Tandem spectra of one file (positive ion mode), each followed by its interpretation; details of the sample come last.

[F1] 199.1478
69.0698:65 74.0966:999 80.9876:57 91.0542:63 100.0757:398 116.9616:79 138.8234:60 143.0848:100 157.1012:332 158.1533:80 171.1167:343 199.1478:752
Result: Ion formula probably C15H19+. Eluted at 7.0 min.

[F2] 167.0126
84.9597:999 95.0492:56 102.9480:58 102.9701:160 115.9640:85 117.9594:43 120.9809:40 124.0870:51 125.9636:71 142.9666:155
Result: Reads as inorganic or metal-containing ion. Estimated probability 0.80. Eluted at 7.3 min.

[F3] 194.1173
58.0655:215[C3H8N+] 71.9520:141 81.0700:32[C6H9+] 93.0695:29[C7H9+] 95.0852:61[C7H11+ (C4H5NO2 lost)] 107.0856:52[C8H11+ (C3H5NO2 lost)] 111.9682:175 112.9662:27 129.9786:74 130.9664:106 135.0439:668[C8H7O2+ (C3H9N lost)] 135.1161:55[C10H15+ (CHNO2 lost)] 139.1115:30[C9H15O+ (C2HNO lost)] 148.9771:161 194.1172:999[C11H16NO2+ (precursor)]
Result: [M]+ of C11H16NO2; best candidate, uncertain: (4-carboxyphenyl)methyl-trimethylazanium, C[N+](C)(C)Cc1ccc(C(=O)O)cc1. Estimated probability 0.51. Eluted at 7.1 min.
Possible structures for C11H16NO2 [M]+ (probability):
- 0.51 (4-carboxyphenyl)methyl-trimethylazanium, C[N+](C)(C)Cc1ccc(C(=O)O)cc1
- 0.49 other

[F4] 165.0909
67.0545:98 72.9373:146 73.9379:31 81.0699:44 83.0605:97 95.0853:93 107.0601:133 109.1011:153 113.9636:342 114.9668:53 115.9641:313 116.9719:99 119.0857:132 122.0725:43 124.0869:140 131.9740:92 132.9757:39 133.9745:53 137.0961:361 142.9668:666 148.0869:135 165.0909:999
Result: Composition C10H13O2+; not identified further. Eluted at 7.2 min.

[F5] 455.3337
115.0365:401[C3H8NaO3+] 363.2894:27[C23H39O3+ (CH9NaO3 lost)] 455.3340:999[C24H48NaO6+ (precursor)]
Result: Ion C24H48NaO6+, likely [M+Na]+ of C24H48O6; structure open. Estimated probability 1.00. Eluted at 7.0 min.

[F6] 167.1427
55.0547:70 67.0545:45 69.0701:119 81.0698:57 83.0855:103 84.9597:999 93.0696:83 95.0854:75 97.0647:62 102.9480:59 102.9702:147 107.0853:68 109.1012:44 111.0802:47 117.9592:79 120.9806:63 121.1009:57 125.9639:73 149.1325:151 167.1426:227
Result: Composition C11H19O+; not identified further. Some main peaks are unassigned, so the spectrum may be mixed. Eluted at 7.0 min.

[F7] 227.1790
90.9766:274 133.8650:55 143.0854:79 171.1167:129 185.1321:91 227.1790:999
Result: Ion formula probably C17H23+. Eluted at 7.3 min.

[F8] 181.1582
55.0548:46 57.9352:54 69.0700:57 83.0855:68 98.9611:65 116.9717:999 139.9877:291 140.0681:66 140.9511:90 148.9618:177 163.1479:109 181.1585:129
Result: Composition C12H21O+; not identified further. Some main peaks are unassigned, so the spectrum may be mixed. Eluted at 7.0 min.

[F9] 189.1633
71.0513:51 95.0855:105[C7H11+ (C7H10 lost)] 105.0696:80[C8H9+ (C6H12 lost)] 109.1016:57[C8H13+ (C6H8 lost)] 119.0855:246[C9H11+ (C5H10 lost)] 133.1012:332[C10H13+ (C4H8 lost)] 147.1165:251[C11H15+ (C3H6 lost)] 149.0235:422 161.1327:63[C12H17+ (C2H4 lost)] 171.9278:52 172.8722:46 189.1634:999[C14H21+ (precursor)]
Result: Composition C14H21+; not identified further. Estimated probability 1.00. Eluted at 6.9 min.
Possible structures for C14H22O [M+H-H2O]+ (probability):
- 0.09 C=C(C)C1CCC2(C)CCC(O)C=C2C1
- 0.03 CC1=CC2(C=CC(C)O2)C(C(C)C)CC1
- 0.03 7,7-dimethyl-6-methylidenetricyclo[6.2.1.01,5]undecan-3-ol, C=C1C2CC(O)CC23CCC(C3)C1(C)C
- 0.85 other

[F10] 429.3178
115.0365:430[C3H8NaO3+] 149.0962:147[C10H13O+] 258.7689:22 429.3183:999[C22H46NaO6+ (precursor)]
Result: Ion formula probably C22H46NaO6+. Estimated probability 0.79. Eluted at 6.9 min.

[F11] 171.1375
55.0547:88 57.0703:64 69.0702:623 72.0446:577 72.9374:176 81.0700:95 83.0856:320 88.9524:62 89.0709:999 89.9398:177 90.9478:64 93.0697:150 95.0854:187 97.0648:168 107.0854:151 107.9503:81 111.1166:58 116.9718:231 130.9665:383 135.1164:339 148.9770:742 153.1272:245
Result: Ion C10H19O2+, likely [M+H]+ of C10H18O2; structure open. Eluted at 7.0 min.

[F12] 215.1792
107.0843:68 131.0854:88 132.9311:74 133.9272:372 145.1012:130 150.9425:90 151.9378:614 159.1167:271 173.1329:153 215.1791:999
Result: Composition C16H23+; not identified further. A better scan would help confirm this. Eluted at 7.3 min.

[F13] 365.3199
50.0238:45 56.0878:44 68.9289:56 71.9767:63 93.0702:60[C7H9+] 95.0855:114[C7H11+] 107.0850:70[C8H11+] 109.1013:102[C8H13+] 119.0854:84[C9H11+] 133.1015:64[C10H13+] 149.1331:101[C11H17+] 159.1163:86[C12H15+] 187.1490:81 189.1640:132[C14H21+] 201.1643:109[C15H21+] 215.1791:132[C16H23+] 217.1951:63[C16H25+] 290.2254:64 365.3199:999[C27H41+ (precursor)]
Result: Ion formula probably C27H41+. Estimated probability 0.65. Eluted at 7.1 min.
Possible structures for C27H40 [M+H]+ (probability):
- 0.19 CCC=C=C(C)C1CCC2C3CC=C4CC=C(C)CCC4(C)C3CCC12C
- 0.06 CC1C2C3CC4C5(C)CC36C3(C)C(CC53)C3C(C)C(C)(C3C)C6(C)C1C24C
- 0.75 other

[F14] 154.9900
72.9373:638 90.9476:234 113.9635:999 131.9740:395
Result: Reads as inorganic or metal-containing ion. Estimated probability 0.80. Eluted at 6.9 min.

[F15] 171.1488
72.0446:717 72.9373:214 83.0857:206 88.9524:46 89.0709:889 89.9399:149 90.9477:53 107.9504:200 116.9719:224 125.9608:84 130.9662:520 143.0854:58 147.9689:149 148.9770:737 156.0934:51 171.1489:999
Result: [M+H]+ of C9H18N2O; best candidate, uncertain: 3-Cyclohexyl-1,1-dimethylurea, CN(C)C(=O)NC1CCCCC1. Eluted at 7.1 min.

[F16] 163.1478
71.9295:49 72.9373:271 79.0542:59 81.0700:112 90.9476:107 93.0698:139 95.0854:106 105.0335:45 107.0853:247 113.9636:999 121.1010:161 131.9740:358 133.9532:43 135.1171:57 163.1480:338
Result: Composition C12H19+; not identified further. A better scan would help confirm this. Some main peaks are unassigned, so the spectrum may be mixed. Eluted at 7.0 min.

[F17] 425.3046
91.9118:53 95.0856:44[C7H11+] 147.1168:48[C11H15+] 149.0959:192[C10H13O+] 173.1313:39[C13H17+] 324.0851:33 425.3038:999[C28H41O3+ (precursor)]
Result: Ion formula probably C28H41O3+. A better scan would help confirm this. Estimated probability 0.83. Eluted at 6.9 min.
Possible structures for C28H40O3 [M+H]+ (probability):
- 0.06 CC1(C(=O)O)CCC2(C)CCC3(C)C(=CCC4C5(C)CCC(=O)C=C5CCC43C)C2C1
- 0.04 Childinasterone A, CC(C)C(C)C=CC(C)C1CCC(=O)C1(C)CCC1C(=O)C=CC2=CC(=O)CCC21C
- 0.03 CC1(C)CCC2(C(=O)O)CCC3(C)C(=CCC4C5(C)CCC(=O)C=C5CCC43C)C2C1
- 0.87 other

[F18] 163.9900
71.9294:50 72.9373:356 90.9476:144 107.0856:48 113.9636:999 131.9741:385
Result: Reads as inorganic or metal-containing ion. Estimated probability 0.80. Eluted at 7.1 min.

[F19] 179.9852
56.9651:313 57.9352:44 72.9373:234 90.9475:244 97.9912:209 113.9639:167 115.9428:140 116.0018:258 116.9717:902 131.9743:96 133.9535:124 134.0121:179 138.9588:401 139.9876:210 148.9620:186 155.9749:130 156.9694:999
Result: Likely iron adduct ion: FeC5H6N3O+. Estimated probability 0.94. Eluted at 7.2 min.

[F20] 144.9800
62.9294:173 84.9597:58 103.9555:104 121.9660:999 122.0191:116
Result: Reads as inorganic or metal-containing ion. Estimated probability 0.80. Eluted at 7.2 min.

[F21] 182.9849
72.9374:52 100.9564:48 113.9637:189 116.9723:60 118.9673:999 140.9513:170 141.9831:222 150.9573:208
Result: Reads as inorganic or metal-containing ion. Estimated probability 0.80. Eluted at 7.0 min.

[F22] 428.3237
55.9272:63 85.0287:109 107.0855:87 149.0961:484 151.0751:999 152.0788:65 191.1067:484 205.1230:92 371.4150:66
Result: Ion formula probably C28H43O3+. What was isolated is the M+1 isotope of that ion. Estimated probability 0.89. Eluted at 6.9 min.

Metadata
Species: Mus musculus
MS platform: Q Exactive
Preparation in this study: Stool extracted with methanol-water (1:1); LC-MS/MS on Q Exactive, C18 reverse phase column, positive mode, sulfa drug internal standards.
This injection: extract: methanol-water (1:1); material: stool; treatment: MV; latitude and longitude as deposited: 42.06 N, 87.67 W; method: C18 reverse phase, positive mode, Q Exactive; time: surgery; sleep: ad libitum; strain: C57BL/6N
Data set: ONR Primary - Stool
Tags: sleep, GNPS, ONR, Stool, Metabolomics
